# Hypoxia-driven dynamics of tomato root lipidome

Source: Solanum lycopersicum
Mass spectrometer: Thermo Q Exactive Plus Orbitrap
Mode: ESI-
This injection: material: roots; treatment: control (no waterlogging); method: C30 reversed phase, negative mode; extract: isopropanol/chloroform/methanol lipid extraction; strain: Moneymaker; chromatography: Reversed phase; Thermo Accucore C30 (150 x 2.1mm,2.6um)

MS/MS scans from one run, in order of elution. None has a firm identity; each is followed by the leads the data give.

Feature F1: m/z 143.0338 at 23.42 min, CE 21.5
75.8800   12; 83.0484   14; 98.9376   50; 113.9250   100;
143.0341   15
Likely inorganic or metal-containing ion. The spectrum may be mixed.

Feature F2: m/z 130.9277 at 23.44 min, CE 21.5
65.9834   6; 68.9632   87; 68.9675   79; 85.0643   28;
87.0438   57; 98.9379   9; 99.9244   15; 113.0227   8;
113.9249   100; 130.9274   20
Likely inorganic or metal-containing ion. The spectrum may be mixed.

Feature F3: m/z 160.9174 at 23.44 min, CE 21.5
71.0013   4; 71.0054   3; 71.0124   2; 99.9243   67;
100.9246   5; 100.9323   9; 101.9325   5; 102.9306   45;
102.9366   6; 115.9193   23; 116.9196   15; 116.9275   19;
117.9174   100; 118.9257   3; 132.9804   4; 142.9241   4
Likely inorganic or metal-containing ion. The spectrum may be mixed.
